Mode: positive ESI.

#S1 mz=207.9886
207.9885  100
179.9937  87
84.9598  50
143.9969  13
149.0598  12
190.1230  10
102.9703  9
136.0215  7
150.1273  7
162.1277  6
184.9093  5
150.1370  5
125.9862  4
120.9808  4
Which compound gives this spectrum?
Mass differences fit CO to 179.9937. It comes off at 219 s.

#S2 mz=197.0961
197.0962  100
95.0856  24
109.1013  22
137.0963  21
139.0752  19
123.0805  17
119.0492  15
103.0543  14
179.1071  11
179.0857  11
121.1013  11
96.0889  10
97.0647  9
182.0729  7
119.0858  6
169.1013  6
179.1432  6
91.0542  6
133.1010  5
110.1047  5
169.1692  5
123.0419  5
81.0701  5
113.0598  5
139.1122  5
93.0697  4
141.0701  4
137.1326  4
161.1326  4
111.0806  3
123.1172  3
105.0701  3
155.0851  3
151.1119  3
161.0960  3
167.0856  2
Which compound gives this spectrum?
Ion formula C14H13O+; adduct and structure open. It comes off at 207 s.

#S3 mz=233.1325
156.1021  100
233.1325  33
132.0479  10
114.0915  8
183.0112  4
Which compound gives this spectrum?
Low-mass fragments fit 156.1021 C8H14NO2+, 114.0915 C6H12NO+. Ranked ion formulas (unconfirmed): C10H21N2O2S+ 0.43. It comes off at 189 s.

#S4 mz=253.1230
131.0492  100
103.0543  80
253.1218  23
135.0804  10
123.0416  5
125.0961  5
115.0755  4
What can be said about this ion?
C17H17O2+; most likely C17H16O2 as [M+H]+. No structure assigned. It comes off at 206 s.
Peak formulas, by exact mass: 103.0543 C8H7+ (loss of C9H10O2); 115.0755 C6H11O2+ (loss of C11H6); 131.0492 C9H7O+ (loss of C8H10O); 135.0804 C9H11O+ (loss of C8H6O); 253.1218 precursor

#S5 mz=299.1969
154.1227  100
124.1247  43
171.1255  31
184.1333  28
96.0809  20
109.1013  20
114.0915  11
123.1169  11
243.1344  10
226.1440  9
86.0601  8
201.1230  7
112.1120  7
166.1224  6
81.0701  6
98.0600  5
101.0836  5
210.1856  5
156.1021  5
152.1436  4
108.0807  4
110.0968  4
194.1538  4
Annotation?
Tentative composition C15H27N2O4+. It comes off at 184 s.
Peak formulas, by exact mass: 81.0701 C6H9+; 86.0601 C4H8NO+; 96.0809 C6H10N+; 98.0600 C5H8NO+; 108.0807 C7H10N+ (loss of C8H17NO4); 109.1013 C8H13+ (loss of C7H14N2O4); 110.0968 C7H12N+ (loss of C8H15NO4); 112.1120 C7H14N+ (loss of C8H13NO4); 114.0915 C6H12NO+ (loss of C9H15NO3); 123.1169 C9H15+ (loss of C6H12N2O4); 152.1436 C10H18N+ (loss of C5H9NO4); 154.1227 C9H16NO+ (loss of C6H11NO3); 156.1021 C8H14NO2+ (loss of C7H13NO2); 166.1224 C10H16NO+ (loss of C5H11NO3); 184.1333 C10H18NO2+ (loss of C5H9NO2); 194.1538 C12H20NO+ (loss of C3H7NO3); 201.1230 C9H17N2O3+ (loss of C6H10O); 210.1856 C13H24NO+ (loss of C2H3NO3); 226.1440 C12H20NO3+ (loss of C3H7NO); 243.1344 C11H19N2O4+ (loss of C4H8)

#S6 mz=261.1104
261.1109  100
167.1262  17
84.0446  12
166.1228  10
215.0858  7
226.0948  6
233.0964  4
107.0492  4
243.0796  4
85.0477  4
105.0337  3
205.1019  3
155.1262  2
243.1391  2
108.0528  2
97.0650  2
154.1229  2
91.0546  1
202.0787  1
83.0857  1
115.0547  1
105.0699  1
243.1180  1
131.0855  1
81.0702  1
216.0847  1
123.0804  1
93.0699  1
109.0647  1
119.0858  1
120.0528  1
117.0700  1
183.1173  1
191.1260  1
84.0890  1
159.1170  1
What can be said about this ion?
Tentative composition C13H18NaO4+. This ion alone may not settle the call. It comes off at 220 s.

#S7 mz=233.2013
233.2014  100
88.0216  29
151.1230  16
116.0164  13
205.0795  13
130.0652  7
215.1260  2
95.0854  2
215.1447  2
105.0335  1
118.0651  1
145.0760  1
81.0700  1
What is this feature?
Low-mass fragments fit 151.1230 C9H15N2+, 95.0854 C7H11+. It comes off at 181 s.

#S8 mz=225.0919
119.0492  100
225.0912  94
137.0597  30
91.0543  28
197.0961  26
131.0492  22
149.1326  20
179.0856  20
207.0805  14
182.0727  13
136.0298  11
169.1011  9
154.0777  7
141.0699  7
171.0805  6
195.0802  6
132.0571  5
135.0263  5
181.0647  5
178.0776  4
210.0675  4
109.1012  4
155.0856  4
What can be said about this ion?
C15H13O2+; most likely C15H12O2 as [M+H]+. No structure assigned. It comes off at 220 s.
Peak formulas, by exact mass: 91.0543 C7H7+ (loss of C8H6O2); 119.0492 C8H7O+ (loss of C7H6O); 131.0492 C9H7O+ (loss of C6H6O); 137.0597 C8H9O2+ (loss of C7H4); 141.0699 C11H9+ (loss of C4H4O2); 155.0856 C12H11+ (loss of C3H2O2); 169.1011 C13H13+ (loss of C2O2); 171.0805 C12H11O+ (loss of C3H2O); 179.0856 C14H11+ (loss of CH2O2); 181.0647 C13H9O+ (loss of C2H4O); 182.0727 C13H10O+•; 195.0802 C14H11O+ (loss of CH2O); 197.0961 C14H13O+ (loss of CO); 207.0805 C15H11O+ (loss of H2O); 225.0912 precursor

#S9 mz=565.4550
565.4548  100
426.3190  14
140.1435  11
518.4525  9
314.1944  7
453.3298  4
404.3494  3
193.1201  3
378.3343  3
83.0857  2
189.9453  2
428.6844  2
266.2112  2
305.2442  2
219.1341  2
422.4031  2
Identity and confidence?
Tentative composition C31H62N2NaO5+. It comes off at 213 s.
Peak formulas, by exact mass: 83.0857 C6H11+; 140.1435 C9H18N+; 193.1201 C10H18NaO2+; 219.1341 C9H19N2O4+; 266.2112 C16H28NO2+; 305.2442 C15H33N2O4+; 314.1944 C14H29NNaO5+; 378.3343 C22H45NNaO2+ (loss of C9H17NO3); 404.3494 C24H47NNaO2+ (loss of C7H15NO3); 426.3190 C22H45NNaO5+ (loss of C9H17N); 453.3298 C23H46N2NaO5+ (loss of C8H16); 565.4548 precursor

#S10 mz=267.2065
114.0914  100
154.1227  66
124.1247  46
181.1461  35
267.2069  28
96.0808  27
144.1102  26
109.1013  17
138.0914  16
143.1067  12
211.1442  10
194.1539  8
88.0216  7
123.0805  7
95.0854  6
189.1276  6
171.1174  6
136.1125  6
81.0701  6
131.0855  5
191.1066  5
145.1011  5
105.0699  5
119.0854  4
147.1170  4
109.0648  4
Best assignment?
Tentative composition C15H27N2O2+. It comes off at 201 s.
Peak formulas, by exact mass: 81.0701 C6H9+ (loss of C9H18N2O2); 95.0854 C7H11+ (loss of C8H16N2O2); 96.0808 C6H10N+ (loss of C9H17NO2); 105.0699 C8H9+ (loss of C7H18N2O2); 109.0648 C7H9O+ (loss of C8H18N2O); 109.1013 C8H13+ (loss of C7H14N2O2); 114.0914 C6H12NO+ (loss of C9H15NO); 119.0854 C9H11+ (loss of C6H16N2O2); 131.0855 C10H11+ (loss of C5H16N2O2); 136.1125 C9H14N+ (loss of C6H13NO2); 138.0914 C8H12NO+ (loss of C7H15NO); 143.1067 C8H15O2+ (loss of C7H12N2); 145.1011 C11H13+ (loss of C4H14N2O2); 147.1170 C11H15+ (loss of C4H12N2O2); 154.1227 C9H16NO+ (loss of C6H11NO); 171.1174 C13H15+ (loss of C2H12N2O2); 189.1276 C13H17O+ (loss of C2H10N2O); 194.1539 C12H20NO+ (loss of C3H7NO); 211.1442 C11H19N2O2+ (loss of C4H8); 267.2069 precursor

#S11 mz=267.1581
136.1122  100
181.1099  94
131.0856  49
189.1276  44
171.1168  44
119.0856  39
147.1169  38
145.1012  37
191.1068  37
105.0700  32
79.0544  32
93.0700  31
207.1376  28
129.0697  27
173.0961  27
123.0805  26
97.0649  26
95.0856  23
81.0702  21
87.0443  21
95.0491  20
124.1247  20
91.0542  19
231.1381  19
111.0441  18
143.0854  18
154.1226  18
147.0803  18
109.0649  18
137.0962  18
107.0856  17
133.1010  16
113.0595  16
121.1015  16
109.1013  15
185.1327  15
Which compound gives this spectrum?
Tentative composition C15H23O4+. It comes off at 197 s.
Peak formulas, by exact mass: 79.0544 C6H7+ (loss of C9H16O4); 81.0702 C6H9+ (loss of C9H14O4); 87.0443 C4H7O2+ (loss of C11H16O2); 91.0542 C7H7+ (loss of C8H16O4); 93.0700 C7H9+ (loss of C8H14O4); 95.0491 C6H7O+ (loss of C9H16O3); 95.0856 C7H11+ (loss of C8H12O4); 97.0649 C6H9O+ (loss of C9H14O3); 105.0700 C8H9+ (loss of C7H14O4); 107.0856 C8H11+ (loss of C7H12O4); 109.0649 C7H9O+ (loss of C8H14O3); 109.1013 C8H13+ (loss of C7H10O4); 111.0441 C6H7O2+ (loss of C9H16O2); 113.0595 C6H9O2+ (loss of C9H14O2); 119.0856 C9H11+ (loss of C6H12O4); 121.1015 C9H13+ (loss of C6H10O4); 129.0697 C10H9+ (loss of C5H14O4); 131.0856 C10H11+ (loss of C5H12O4); 133.1010 C10H13+ (loss of C5H10O4); 137.0962 C9H13O+ (loss of C6H10O3); 143.0854 C11H11+ (loss of C4H12O4); 145.1012 C11H13+ (loss of C4H10O4); 147.0803 C10H11O+ (loss of C5H12O3); 147.1169 C11H15+ (loss of C4H8O4); 171.1168 C13H15+ (loss of C2H8O4); 173.0961 C12H13O+ (loss of C3H10O3); 185.1327 C14H17+ (loss of CH6O4); 189.1276 C13H17O+ (loss of C2H6O3); 191.1068 C12H15O2+ (loss of C3H8O2); 207.1376 C13H19O2+ (loss of C2H4O2); 231.1381 C15H19O2+ (loss of 2 H2O)

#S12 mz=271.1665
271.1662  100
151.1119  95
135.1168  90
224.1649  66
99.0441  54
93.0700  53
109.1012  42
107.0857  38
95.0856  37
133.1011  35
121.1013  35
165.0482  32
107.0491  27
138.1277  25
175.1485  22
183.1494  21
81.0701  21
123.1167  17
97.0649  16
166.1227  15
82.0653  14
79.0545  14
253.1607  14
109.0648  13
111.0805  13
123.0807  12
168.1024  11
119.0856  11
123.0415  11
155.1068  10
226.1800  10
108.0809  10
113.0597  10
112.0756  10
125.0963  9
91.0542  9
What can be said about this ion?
Low-mass fragments fit 168.1024 C9H14NO2+, 166.1227 C10H16NO+, 155.1068 C9H15O2+, 151.1119 C10H15O+, 138.1277 C9H16N+, 135.1168 C10H15+, 133.1011 C10H13+, 125.0963 C8H13O+, 123.1167 C9H15+, 121.1013 C9H13+, 119.0856 C9H11+, 113.0597 C6H9O2+, 112.0756 C6H10NO+, 111.0805 C7H11O+, 109.1012 C8H13+, 109.0648 C7H9O+, 108.0809 C7H10N+, 107.0857 C8H11+, 107.0491 C7H7O+, 99.0441 C5H7O2+, 97.0649 C6H9O+, 95.0856 C7H11+, 93.0700 C7H9+, 91.0542 C7H7+, 82.0653 C5H8N+, 81.0701 C6H9+, 79.0545 C6H7+. It comes off at 220 s.

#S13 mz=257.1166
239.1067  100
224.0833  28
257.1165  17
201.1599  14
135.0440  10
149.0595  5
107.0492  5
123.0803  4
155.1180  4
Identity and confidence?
C16H17O3+; most likely C16H16O3 as [M+H]+. No structure assigned. It comes off at 213 s.
Peak formulas, by exact mass: 107.0492 C7H7O+ (loss of C9H10O2); 135.0440 C8H7O2+ (loss of C8H10O); 149.0595 C9H9O2+ (loss of C7H8O); 224.0833 C15H12O2+•; 239.1067 C16H15O2+ (loss of H2O); 257.1165 precursor

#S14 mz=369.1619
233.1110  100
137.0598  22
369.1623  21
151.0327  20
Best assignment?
Tentative composition C21H25N2O2S+. It comes off at 201 s.
Peak formulas, by exact mass: 137.0598 C8H9O2+; 151.0327 C7H7N2S+; 233.1110 C13H17N2S+ (loss of C8H8O2); 369.1623 precursor

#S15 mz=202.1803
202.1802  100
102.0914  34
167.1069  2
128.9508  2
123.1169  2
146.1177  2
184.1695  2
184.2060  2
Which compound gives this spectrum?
[M+H]+ of C11H23NO2, probably 4-Hydroxy-1-(2-hydroxyethyl)-2,2,6,6-tetramethylpiperidine, CC1(C)CC(O)CC(C)(C)N1CCO. Likely class: Piperidines. It comes off at 221 s.
Ranked candidates for C11H23NO2 [M+H]+: 4-Hydroxy-1-(2-hydroxyethyl)-2,2,6,6-tetramethylpiperidine, CC1(C)CC(O)CC(C)(C)N1CCO 75%; 1-hydroxy-2,2,6-trimethyl-6-propylpiperidin-4-ol, CCCC1(C)CC(O)CC(C)(C)N1O 3%; none of these 22%
Peak formulas, by exact mass: 102.0914 C5H12NO+ (loss of C6H12O); 123.1169 C9H15+ (loss of C2H9NO2); 146.1177 C7H16NO2+ (loss of C4H8); 184.1695 C11H22NO+ (loss of H2O); 202.1802 precursor

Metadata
Source: Marinobacter
Mass spectrometer: Q Exactive
Preparation in this study: C18 reversed-phase UHPLC on a Thermo Q Exactive, positive polarity data-dependent MS/MS.
Run details: treatment: iron 3 mM
Study: Bacterial inhibitory zone exp 20190118
